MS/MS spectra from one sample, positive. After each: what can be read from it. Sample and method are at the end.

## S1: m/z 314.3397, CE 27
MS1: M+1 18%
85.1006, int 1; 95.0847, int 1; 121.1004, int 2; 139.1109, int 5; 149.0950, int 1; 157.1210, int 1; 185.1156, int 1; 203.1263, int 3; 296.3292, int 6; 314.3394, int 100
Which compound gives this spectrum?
Peaks explained: 296.3292 C20H42N+, 95.0847 C7H11+, 85.1006 C6H13+. C20H44NO+; most likely C20H43NO as [M+H]+. No structure assigned. RT 4.9 min.

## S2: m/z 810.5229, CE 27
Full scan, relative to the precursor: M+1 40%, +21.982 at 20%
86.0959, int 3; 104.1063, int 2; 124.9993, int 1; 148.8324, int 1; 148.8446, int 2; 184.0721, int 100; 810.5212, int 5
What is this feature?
C44H77NO10P+; most likely C44H76NO10P as [M+H]+. No structure assigned. (p = 0.89). RT 4.9 min.
Ranked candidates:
- CCCCCCCCCCCCCCCC(=O)OCC(COP(=O)([O-])OCC[N+](C)(C)C)OC(=O)CCCC=CCC1C=CC(=O)C1=CC1OC1CCCCC as [M+H]+: 4%
- CCCCCC=CC=CC(=O)CCCCCCCC(=O)OC(COC(=O)CCCCCCCCc1oc(CCC)c(C)c1C)COP(=O)(O)OCC[N+](C)(C)C as [M+H]+: 3%
- CCC=CCC(O)C=CC=CCCCCCCCC(=O)OC(COC(=O)CCCCCCCCc1oc(CCC)c(C)c1C)COP(=O)(O)OCC[N+](C)(C)C as [M+H]+: 3%
- CCC=CCC(O)C=CC=CCCCCCCCC(=O)OCC(COP(=O)(O)OCC[N+](C)(C)C)OC(=O)CCCCCCCCc1oc(CCC)c(C)c1C as [M+H]+: 3%
- none of these: 87%

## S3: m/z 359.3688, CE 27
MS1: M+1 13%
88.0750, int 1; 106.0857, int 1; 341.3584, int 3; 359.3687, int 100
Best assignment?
Best ion formula, uncertain: C22H48NO2+. What was isolated is the M+1 isotope of that ion. RT 5.0 min.

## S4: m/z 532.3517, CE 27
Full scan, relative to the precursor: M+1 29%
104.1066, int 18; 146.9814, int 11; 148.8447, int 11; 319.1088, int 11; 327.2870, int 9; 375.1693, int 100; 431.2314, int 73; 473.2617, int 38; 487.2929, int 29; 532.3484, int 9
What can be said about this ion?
Best ion formula, uncertain: C31H48NO6+. What was isolated is the M+2 isotope of that ion. RT 5.0 min.

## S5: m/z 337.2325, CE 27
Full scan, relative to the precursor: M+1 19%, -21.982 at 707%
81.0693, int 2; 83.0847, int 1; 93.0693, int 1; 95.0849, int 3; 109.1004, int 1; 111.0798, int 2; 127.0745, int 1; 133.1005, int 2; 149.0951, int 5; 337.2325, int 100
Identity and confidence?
[M+Na]+ of C18H34O4, probably Dibutyl sebacate, CCCCOC(=O)CCCCCCCCC(=O)OCCCC. This ion alone may not settle the call. (p = 0.79). RT 5.0 min.

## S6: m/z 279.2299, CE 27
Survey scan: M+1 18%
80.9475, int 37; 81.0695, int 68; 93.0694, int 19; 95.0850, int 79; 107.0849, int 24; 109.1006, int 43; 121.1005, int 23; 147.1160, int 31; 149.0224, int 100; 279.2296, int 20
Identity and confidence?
Ion formula C18H31O2+; adduct and structure open. Likely class: Fatty Acyls. (p = 1.00). RT 5.0 min.

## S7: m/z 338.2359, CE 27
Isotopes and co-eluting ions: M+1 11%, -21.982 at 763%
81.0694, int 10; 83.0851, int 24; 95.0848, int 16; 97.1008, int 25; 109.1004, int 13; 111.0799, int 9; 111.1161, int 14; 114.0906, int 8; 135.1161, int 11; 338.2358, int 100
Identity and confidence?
Low-mass fragments fit 97.1008 C7H13+, 95.0848 C7H11+, 83.0851 C6H11+. RT 5.0 min.

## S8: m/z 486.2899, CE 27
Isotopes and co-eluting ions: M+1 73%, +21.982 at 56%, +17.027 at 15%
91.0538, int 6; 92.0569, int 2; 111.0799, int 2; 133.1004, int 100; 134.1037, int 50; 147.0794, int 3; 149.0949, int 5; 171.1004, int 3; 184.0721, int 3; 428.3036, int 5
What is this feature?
Low-mass fragments fit 133.1004 C10H13+, 91.0538 C7H7+. RT 5.0 min.

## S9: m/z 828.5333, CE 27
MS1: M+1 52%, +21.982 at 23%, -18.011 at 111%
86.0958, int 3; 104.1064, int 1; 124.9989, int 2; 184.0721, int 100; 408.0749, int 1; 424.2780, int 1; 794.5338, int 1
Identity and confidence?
[M+H]+ of C44H78NO11P; a weak lead is CCCCCC=CCC1C(=CC2OC2CCCC(=O)OC(COC(=O)CCCCCCCCCCCCCCC)COP(=O)([O-])OCC[N+](C)(C)C)C(=O)CC1O or something close to it. (p = 0.50). RT 5.0 min.
Ranked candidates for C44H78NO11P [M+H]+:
- CCCCCC=CCC1C(=CC2OC2CCCC(=O)OC(COC(=O)CCCCCCCCCCCCCCC)COP(=O)([O-])OCC[N+](C)(C)C)C(=O)CC1O: 41%
- CCCCCCC=CCCCCCCCC(=O)OCC(COP(=O)([O-])OCC[N+](C)(C)C)OC(=O)CCCC=CCC1C(=O)CC(O)C1C=CC(O)CCCCC: 3%
- none of these: 56%

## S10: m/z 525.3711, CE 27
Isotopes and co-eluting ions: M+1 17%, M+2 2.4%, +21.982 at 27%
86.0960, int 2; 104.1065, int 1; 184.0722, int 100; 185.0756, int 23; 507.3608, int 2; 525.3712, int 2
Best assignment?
Ion formula C26H55NO7P+; adduct and structure open. What was isolated is the M+1 isotope of that ion. (p = 0.98). RT 5.0 min.

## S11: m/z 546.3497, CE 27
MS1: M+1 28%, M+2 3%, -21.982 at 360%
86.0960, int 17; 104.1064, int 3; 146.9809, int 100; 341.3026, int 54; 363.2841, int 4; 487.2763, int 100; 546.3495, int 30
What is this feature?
Assigned ions: 487.2763 C23H45NaO7P+, 146.9809 C2H5NaO4P+. Likely the lipid LPC 18:0 (C26H54NO7P, [M+Na]+). (p = 0.74). RT 5.0 min.

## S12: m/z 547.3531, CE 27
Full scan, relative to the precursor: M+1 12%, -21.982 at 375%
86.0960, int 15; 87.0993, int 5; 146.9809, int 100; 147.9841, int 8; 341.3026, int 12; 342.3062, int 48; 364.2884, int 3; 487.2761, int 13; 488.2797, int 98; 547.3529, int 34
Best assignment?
Ion formula C26H54NNaO7P+; adduct and structure open. What was isolated is the M+1 isotope of that ion. RT 5.0 min.

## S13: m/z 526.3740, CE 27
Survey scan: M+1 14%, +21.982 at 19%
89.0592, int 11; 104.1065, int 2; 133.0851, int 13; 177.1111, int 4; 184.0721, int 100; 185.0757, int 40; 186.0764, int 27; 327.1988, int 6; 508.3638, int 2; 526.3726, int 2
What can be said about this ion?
Best ion formula, uncertain: C26H55NO7P+. What was isolated is the M+2 isotope of that ion. (p = 0.66). RT 5.0 min.

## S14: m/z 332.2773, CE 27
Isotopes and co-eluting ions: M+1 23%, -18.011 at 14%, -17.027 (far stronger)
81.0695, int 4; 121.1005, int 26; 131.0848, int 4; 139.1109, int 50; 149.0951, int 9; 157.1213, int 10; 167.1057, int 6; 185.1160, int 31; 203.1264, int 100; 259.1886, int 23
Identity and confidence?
[M+NH4]+ of C18H34O4, probably Dibutyl sebacate, CCCCOC(=O)CCCCCCCCC(=O)OCCCC. (p = 0.76). RT 5.0 min.
Ranked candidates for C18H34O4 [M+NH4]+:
- Dibutyl sebacate, CCCCOC(=O)CCCCCCCCC(=O)OCCCC: 76%
- 1-O-butyl 10-O-(2-methylpropyl) decanedioate, CCCCOC(=O)CCCCCCCCC(=O)OCC(C)C: 3%
- none of these: 21%

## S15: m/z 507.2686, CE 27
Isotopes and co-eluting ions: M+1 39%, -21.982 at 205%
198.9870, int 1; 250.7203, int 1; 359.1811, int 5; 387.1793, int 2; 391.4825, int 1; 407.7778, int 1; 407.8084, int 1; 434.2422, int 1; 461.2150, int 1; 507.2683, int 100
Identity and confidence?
Best ion formula, uncertain: C29H40NaO6+. A better scan would help confirm this. (p = 0.84). RT 5.0 min.
Ranked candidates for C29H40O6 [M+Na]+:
- CCCc1ccc(C2OC(C(O)CO)C3OC(c4ccc(CCC)cc4)OC(CCC)C3O2)cc1: 25%
- none of these: 75%

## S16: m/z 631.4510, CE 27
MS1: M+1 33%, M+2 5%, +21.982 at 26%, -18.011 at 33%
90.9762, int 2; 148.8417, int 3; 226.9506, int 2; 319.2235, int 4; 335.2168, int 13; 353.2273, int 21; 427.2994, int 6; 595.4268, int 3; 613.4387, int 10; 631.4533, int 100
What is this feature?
C36H64NaO7+; most likely C36H64O7 as [M+Na]+. No structure assigned. (p = 0.73). RT 5.0 min.

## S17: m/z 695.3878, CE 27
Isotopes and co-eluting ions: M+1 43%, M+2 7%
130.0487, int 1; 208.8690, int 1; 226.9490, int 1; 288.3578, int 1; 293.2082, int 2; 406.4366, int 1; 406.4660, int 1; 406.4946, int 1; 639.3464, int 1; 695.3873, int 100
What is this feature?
Best ion formula, uncertain: C39H60KO8+. This ion alone may not settle the call. RT 5.0 min.

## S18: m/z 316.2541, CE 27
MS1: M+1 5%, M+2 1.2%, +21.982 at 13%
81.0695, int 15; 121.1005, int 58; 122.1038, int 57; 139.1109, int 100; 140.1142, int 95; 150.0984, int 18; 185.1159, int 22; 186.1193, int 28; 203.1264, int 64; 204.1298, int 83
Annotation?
[M+H]+ of C18H34O4; best candidate, uncertain: Dibutyl sebacate, CCCCOC(=O)CCCCCCCCC(=O)OCCCC. What was isolated is the M+1 isotope of that ion. (p = 0.67). RT 5.1 min.

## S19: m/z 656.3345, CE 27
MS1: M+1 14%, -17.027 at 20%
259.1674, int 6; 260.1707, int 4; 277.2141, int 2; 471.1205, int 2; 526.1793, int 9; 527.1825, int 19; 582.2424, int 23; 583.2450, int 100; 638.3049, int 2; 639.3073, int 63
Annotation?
Candidate ion formulas, none certain: C38H46N3O7+ (92% of fragment height). Neutral losses: NH3 to 639.3073. RT 5.1 min.

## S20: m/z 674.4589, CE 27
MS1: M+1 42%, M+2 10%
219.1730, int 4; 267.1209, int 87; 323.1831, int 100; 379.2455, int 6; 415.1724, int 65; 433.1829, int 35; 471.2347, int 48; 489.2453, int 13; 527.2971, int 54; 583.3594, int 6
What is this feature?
Main product ions: 323.1831 C18H27O5+, 267.1209 C14H19O5+. [M+NH4]+ of C39H60O8, probably CC(C)(C)c1cc(CCC(=O)OCC(CO)(CO)COC(=O)CCc2cc(C(C)(C)C)c(O)c(C(C)(C)C)c2)cc(C(C)(C)C)c1O. Likely class: Benzene and substituted derivatives. (p = 0.76). RT 5.1 min.
Ranked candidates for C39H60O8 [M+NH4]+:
- CC(C)(C)c1cc(CCC(=O)OCC(CO)(CO)COC(=O)CCc2cc(C(C)(C)C)c(O)c(C(C)(C)C)c2)cc(C(C)(C)C)c1O: 76%
- none of these: 24%

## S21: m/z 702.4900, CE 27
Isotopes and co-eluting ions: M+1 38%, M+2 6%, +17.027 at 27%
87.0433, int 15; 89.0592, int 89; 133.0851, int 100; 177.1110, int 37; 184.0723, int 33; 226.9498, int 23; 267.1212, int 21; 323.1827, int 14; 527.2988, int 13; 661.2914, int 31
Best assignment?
Low-mass fragments fit 89.0592 C4H9O2+, 87.0433 C4H7O2+. RT 5.1 min.

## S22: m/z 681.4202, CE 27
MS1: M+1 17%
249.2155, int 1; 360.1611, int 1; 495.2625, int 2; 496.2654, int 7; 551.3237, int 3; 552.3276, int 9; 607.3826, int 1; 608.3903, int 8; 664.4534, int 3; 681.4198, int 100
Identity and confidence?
Best ion formula, uncertain: C36H58N4NaO7+. The call may need more than this one scan. (p = 0.74). RT 5.1 min.
Ranked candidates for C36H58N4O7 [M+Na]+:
- Fusaristatin A, C=C1NC(=O)C(C)C(CCC(C)C(=O)C=CC(C)=CCCC(C)CCCCCC)OC(=O)C(CCC(N)=O)NC(=O)C(C)CNC1=O: 32%
- none of these: 68%

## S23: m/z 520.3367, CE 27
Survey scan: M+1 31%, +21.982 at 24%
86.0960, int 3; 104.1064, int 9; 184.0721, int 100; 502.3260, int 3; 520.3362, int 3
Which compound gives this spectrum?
Tentatively the lipid LPC 18:2 (C26H50NO7P, [M+H]+). (p = 0.66). RT 5.1 min.

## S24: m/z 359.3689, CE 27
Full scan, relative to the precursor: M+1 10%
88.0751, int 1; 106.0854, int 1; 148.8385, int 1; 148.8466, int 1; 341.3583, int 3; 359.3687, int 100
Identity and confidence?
Best ion formula, uncertain: C22H48NO2+. What was isolated is the M+1 isotope of that ion. RT 5.1 min.

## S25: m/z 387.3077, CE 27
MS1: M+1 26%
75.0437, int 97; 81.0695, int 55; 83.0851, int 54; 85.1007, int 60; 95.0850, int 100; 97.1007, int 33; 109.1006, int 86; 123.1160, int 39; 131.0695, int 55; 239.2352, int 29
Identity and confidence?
Peaks explained: 95.0850 C7H11+, 75.0437 C3H7O2+. C22H43O5+; most likely C22H42O5 as [M+H]+. No structure assigned. (p = 0.73). RT 5.1 min.
Ranked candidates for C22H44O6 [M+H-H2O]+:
- [3-(2,3-dihydroxypropoxy)-2-hydroxypropyl] hexadecanoate, CCCCCCCCCCCCCCCC(=O)OCC(O)COCC(O)CO: 5%
- none of these: 95%

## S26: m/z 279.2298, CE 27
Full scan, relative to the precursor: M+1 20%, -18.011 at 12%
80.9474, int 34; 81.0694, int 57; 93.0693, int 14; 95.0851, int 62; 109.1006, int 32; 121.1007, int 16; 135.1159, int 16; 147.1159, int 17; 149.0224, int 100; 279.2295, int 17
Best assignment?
Ion formula C18H31O2+; adduct and structure open. (p = 1.00). RT 5.1 min.

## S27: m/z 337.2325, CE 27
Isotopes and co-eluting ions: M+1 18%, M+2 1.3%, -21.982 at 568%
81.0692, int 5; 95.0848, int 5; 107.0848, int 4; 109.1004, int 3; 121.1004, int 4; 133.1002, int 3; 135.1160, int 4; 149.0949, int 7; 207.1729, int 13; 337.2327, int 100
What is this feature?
Low-mass fragments fit 121.1004 C9H13+, 95.0848 C7H11+, 81.0692 C6H9+. RT 5.1 min.

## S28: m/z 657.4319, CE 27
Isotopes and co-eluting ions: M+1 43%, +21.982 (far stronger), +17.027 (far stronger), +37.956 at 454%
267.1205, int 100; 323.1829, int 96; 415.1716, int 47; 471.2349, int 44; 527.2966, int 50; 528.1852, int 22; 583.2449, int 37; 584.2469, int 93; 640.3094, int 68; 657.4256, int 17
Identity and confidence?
[M+H]+ of C39H60O8; best candidate, uncertain: CC(C)(C)c1cc(CCC(=O)OCC(CO)(CO)COC(=O)CCc2cc(C(C)(C)C)c(O)c(C(C)(C)C)c2)cc(C(C)(C)C)c1O. (p = 0.67). RT 5.1 min.
Ranked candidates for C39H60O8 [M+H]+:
- CC(C)(C)c1cc(CCC(=O)OCC(CO)(CO)COC(=O)CCc2cc(C(C)(C)C)c(O)c(C(C)(C)C)c2)cc(C(C)(C)C)c1O: 67%
- none of these: 33%

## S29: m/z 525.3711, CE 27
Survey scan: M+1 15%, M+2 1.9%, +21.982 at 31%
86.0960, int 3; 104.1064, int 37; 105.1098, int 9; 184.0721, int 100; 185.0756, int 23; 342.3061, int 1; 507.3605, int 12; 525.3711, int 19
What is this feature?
Ion formula C26H55NO7P+; adduct and structure open. What was isolated is the M+1 isotope of that ion. (p = 0.96). RT 5.1 min.

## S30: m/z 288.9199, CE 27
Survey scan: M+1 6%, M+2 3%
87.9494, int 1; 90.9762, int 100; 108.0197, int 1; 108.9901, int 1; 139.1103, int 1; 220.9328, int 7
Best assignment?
Reads as inorganic or metal-containing ion. (p = 0.65). RT 5.1 min.

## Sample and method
Source: Helicoverpa armigera
Instrument: Thermo Fusion Tribrid Orbitrap
Medium: artificial diet
Material: whole larvae
Treatment: artificial diet (control)
Time: mid response (12-24 h)
Method: positive mode
Run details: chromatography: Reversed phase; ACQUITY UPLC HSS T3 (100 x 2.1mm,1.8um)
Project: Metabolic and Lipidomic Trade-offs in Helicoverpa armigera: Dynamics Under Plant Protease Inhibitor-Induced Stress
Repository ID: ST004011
